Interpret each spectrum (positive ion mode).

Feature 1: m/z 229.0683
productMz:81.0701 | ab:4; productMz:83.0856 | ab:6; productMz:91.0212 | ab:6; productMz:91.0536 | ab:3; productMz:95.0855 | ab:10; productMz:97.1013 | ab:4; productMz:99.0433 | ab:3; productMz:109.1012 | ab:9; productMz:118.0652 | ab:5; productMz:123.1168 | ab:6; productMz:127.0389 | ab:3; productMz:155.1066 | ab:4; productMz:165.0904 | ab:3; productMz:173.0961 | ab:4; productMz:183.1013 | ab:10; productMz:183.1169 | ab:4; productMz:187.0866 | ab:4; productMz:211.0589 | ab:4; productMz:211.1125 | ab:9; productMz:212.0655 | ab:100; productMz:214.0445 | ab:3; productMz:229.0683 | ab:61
C14H13OS+; most likely C14H12OS as [M+H]+. No structure assigned. Estimated probability 0.73. Retention 10.3 min.
Peak formulas, by exact mass: 81.0701: C6H9+; 91.0212: C3H7OS+; 212.0655: C14H12S+•; 229.0683: C14H13OS+ (precursor)
Chance of each structure for C14H12OS [M+H]+: 2,8-dimethyldibenzothiophene 5-oxide, Cc1ccc2c(c1)-c1cc(C)ccc1S2=O: 0.16; 2-methyl-9H-thioxanthene 10-oxide, Cc1ccc2c(c1)Cc1ccccc1S2=O: 0.05; 2-methylsulfinyl-9H-fluorene, CS(=O)c1ccc2c(c1)Cc1ccccc1-2: 0.03; 3,7-dimethyldibenzothiophene 5-oxide, Cc1ccc2c(c1)S(=O)c1cc(C)ccc1-2: 0.03; none of these: 0.73

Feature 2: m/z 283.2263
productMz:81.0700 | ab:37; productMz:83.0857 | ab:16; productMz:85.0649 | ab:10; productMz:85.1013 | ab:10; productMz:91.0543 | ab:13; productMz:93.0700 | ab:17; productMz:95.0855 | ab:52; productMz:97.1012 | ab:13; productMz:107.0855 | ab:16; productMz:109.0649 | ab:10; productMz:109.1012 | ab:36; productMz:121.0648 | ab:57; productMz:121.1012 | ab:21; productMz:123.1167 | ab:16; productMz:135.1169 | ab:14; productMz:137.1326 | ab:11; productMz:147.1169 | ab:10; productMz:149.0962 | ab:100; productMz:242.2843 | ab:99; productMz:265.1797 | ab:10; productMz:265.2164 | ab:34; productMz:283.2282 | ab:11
Composition C17H31O3+; not identified further. A better scan would help confirm this. Estimated probability 0.96. Retention 10.3 min.
Peak formulas, by exact mass: 81.0700: C6H9+; 83.0857: C6H11+; 85.0649: C5H9O+; 85.1013: C6H13+; 91.0543: C7H7+; 93.0700: C7H9+; 95.0855: C7H11+; 97.1012: C7H13+; 107.0855: C8H11+; 109.0649: C7H9O+; 109.1012: C8H13+; 121.0648: C8H9O+; 121.1012: C9H13+; 123.1167: C9H15+; 135.1169: C10H15+; 137.1326: C10H17+; 147.1169: C11H15+; 149.0962: C10H13O+; 265.2164: C17H29O2+ loss of H2O; 283.2282: C17H31O3+ (precursor)

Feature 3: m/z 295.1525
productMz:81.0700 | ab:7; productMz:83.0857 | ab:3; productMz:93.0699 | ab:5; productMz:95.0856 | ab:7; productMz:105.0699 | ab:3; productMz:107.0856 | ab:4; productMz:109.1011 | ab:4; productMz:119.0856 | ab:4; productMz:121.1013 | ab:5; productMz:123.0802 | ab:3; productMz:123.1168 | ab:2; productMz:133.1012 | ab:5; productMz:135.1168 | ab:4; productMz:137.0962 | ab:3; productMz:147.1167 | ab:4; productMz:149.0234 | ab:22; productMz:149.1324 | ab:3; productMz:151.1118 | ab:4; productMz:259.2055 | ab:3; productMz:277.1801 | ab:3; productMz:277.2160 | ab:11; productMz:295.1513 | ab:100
Low-mass fragments fit 149.1324 C11H17+, 147.1167 C11H15+, 137.0962 C9H13O+, 135.1168 C10H15+, 133.1012 C10H13+, 123.1168 C9H15+, 121.1013 C9H13+, 119.0856 C9H11+, 109.1011 C8H13+, 107.0856 C8H11+, 105.0699 C8H9+, 95.0856 C7H11+, 93.0699 C7H9+, 83.0857 C6H11+, 81.0700 C6H9+. Retention 10.3 min.

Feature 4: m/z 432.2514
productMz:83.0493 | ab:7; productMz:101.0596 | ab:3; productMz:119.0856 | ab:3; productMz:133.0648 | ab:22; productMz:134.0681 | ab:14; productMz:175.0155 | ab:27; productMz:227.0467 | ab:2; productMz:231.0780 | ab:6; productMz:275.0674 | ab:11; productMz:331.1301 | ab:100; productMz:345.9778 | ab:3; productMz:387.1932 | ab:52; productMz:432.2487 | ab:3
Neutral losses: C2H7N to 387.1932. Low-mass fragments fit 83.0493 C5H7O+. Retention 10.4 min.

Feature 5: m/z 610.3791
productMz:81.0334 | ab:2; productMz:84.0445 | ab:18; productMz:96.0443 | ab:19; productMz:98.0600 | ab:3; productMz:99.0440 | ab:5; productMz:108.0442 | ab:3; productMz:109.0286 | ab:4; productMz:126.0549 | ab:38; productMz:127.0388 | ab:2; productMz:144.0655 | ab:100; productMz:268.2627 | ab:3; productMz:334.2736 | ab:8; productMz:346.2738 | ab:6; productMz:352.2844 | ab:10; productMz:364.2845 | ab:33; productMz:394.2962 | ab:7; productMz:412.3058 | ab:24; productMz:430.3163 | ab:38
Neutral losses: C6H12O6 to 430.3163. Low-mass fragments fit 144.0655 C6H10NO3+, 84.0445 C4H6NO+. Retention 10.4 min.

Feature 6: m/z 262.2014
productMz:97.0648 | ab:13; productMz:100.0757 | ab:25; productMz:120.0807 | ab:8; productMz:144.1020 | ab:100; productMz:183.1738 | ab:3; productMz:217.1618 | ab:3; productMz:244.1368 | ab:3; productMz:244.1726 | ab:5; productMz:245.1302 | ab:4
C13H28NO4+; most likely C13H27NO4 as [M+H]+. No structure assigned. Estimated probability 0.77. Retention 10.4 min.
Peak formulas, by exact mass: 97.0648: C6H9O+; 100.0757: C5H10NO+; 120.0807: C8H10N+; 144.1020: C7H14NO2+

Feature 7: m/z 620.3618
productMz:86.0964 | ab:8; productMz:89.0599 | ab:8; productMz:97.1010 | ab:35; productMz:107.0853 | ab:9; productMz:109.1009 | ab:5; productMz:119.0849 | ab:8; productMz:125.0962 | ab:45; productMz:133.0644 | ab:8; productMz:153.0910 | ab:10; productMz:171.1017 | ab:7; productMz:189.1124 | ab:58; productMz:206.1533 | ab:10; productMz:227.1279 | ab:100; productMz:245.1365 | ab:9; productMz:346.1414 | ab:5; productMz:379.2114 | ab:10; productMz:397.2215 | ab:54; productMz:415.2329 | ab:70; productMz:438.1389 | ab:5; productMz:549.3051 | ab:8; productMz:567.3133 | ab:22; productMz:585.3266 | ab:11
Best ion formula, uncertain: C30H54NO12+. Retention 10.5 min.
Peak formulas, by exact mass: 89.0599: C4H9O2+; 97.1010: C7H13+; 107.0853: C8H11+; 109.1009: C8H13+; 119.0849: C9H11+; 125.0962: C8H13O+; 133.0644: C9H9O+; 153.0910: C9H13O2+; 171.1017: C9H15O3+; 189.1124: C9H17O4+; 206.1533: C13H20NO+; 227.1279: C12H19O4+; 397.2215: C21H33O7+; 415.2329: C21H35O8+; 549.3051: C30H45O9+ loss of H9NO3; 567.3133: C30H47O10+ loss of 2 H2O + NH3; 585.3266: C30H49O11+ loss of H2O + NH3

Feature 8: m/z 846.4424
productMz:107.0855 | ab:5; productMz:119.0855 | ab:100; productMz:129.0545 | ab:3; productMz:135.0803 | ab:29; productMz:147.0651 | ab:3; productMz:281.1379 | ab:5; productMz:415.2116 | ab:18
Low-mass fragments fit 119.0855 C9H11+, 107.0855 C8H11+. Retention 10.5 min.

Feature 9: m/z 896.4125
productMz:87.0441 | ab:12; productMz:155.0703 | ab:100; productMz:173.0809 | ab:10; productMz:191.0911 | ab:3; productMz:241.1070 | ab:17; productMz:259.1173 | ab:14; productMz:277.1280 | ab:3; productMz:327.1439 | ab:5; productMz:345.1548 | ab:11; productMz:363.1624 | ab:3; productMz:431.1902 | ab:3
Likely CC(O)CC(=O)OC(C)CC(=O)OC(C)CC(=O)OC(C)CC(=O)OC(C)CC(=O)OC(C)CC(=O)OC(C)CC(=O)OC(C)CC(=O)OC(C)CC(=O)OC(C)CC(=O)O (C40H62O21, [M+NH4]+). Class: Carboxylic acids and derivatives. Estimated probability 0.71. Retention 10.5 min.
Peak formulas, by exact mass: 87.0441: C4H7O2+; 155.0703: C8H11O3+; 173.0809: C8H13O4+; 241.1070: C12H17O5+; 259.1173: C12H19O6+; 327.1439: C16H23O7+; 345.1548: C16H25O8+
Chance of each structure for C40H62O21 [M+NH4]+: CC(O)CC(=O)OC(C)CC(=O)OC(C)CC(=O)OC(C)CC(=O)OC(C)CC(=O)OC(C)CC(=O)OC(C)CC(=O)OC(C)CC(=O)OC(C)CC(=O)OC(C)CC(=O)O: 0.71; none of these: 0.29

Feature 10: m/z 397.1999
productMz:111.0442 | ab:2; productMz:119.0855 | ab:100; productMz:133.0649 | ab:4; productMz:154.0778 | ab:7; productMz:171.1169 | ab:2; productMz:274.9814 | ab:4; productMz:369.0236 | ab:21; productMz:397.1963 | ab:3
Candidate ion formulas, none certain: C24H29O5+ (score 0.58, explains 69%). Assuming C24H29O5+: main product ions: 133.0649 C9H9O+, 119.0855 C9H11+. Retention 10.5 min.

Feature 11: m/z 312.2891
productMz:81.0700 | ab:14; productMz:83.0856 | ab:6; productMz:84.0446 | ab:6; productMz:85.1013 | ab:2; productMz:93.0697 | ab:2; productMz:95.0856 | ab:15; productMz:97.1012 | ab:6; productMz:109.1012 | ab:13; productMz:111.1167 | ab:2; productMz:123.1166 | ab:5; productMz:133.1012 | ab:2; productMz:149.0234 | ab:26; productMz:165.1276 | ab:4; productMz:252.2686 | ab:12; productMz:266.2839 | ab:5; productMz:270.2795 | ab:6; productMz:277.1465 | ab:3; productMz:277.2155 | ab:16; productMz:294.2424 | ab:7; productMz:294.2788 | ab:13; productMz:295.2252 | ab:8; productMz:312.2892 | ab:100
Composition C19H38NO2+; not identified further. Estimated probability 0.98. Retention 10.5 min.
Peak formulas, by exact mass: 81.0700: C6H9+; 83.0856: C6H11+; 84.0446: C4H6NO+; 85.1013: C6H13+; 93.0697: C7H9+; 95.0856: C7H11+; 97.1012: C7H13+; 109.1012: C8H13+; 111.1167: C8H15+; 123.1166: C9H15+; 133.1012: C10H13+; 165.1276: C11H17O+; 252.2686: C17H34N+ loss of C2H4O2; 266.2839: C18H36N+ loss of CH2O2; 270.2795: C17H36NO+ loss of C2H2O; 294.2788: C19H36NO+ loss of H2O; 312.2892: C19H38NO2+ (precursor)

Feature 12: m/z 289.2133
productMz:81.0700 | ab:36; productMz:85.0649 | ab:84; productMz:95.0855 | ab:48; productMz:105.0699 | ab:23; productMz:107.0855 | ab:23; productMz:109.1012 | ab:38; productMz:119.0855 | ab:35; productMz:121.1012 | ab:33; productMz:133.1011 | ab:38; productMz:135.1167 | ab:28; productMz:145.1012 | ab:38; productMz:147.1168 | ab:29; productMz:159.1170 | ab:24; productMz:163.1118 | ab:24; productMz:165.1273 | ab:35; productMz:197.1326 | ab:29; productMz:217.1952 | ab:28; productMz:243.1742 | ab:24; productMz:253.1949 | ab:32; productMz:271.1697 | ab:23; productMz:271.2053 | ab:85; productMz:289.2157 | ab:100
Low-mass fragments fit 135.1167 C10H15+, 121.1012 C9H13+, 109.1012 C8H13+, 107.0855 C8H11+, 95.0855 C7H11+, 85.0649 C5H9O+, 81.0700 C6H9+. Retention 10.6 min.

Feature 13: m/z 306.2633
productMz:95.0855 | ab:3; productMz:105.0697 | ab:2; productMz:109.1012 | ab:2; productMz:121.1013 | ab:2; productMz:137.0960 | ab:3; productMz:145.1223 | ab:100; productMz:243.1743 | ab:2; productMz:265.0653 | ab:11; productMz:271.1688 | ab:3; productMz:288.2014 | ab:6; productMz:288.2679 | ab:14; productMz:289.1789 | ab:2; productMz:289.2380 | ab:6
Best ion formula, uncertain: C16H36NO4+. Estimated probability 0.78. Retention 10.6 min.
Peak formulas, by exact mass: 145.1223: C8H17O2+; 289.2380: C16H33O4+ loss of NH3

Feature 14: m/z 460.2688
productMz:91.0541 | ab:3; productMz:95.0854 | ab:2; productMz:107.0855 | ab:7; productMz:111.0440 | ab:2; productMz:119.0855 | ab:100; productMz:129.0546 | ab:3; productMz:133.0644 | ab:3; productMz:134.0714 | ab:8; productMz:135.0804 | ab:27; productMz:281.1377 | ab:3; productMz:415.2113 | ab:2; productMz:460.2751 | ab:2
Candidate ion formulas, none certain: C26H38NO6+ (score 0.77, explains 92%). Assuming C26H38NO6+: main product ions: 135.0804 C9H11O+, 119.0855 C9H11+, 107.0855 C8H11+. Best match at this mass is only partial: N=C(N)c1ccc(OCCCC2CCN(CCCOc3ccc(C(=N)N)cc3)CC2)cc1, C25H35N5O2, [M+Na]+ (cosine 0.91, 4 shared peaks). Retention 10.7 min.

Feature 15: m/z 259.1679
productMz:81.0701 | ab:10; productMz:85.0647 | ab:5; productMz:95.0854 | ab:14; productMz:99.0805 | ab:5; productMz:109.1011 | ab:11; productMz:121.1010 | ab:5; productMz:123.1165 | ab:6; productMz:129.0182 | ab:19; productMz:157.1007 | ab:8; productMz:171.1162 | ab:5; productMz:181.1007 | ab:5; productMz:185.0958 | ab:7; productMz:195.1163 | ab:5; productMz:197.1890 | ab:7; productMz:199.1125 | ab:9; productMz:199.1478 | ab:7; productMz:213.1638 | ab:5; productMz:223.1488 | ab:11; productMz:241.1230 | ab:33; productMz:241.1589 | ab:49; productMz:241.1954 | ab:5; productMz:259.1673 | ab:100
Neutral losses: C2H4O2 to 199.1478. Low-mass fragments fit 171.1162 C13H15+, 157.1007 C12H13+, 123.1165 C9H15+, 121.1010 C9H13+, 109.1011 C8H13+, 95.0854 C7H11+, 81.0701 C6H9+. Retention 10.7 min.
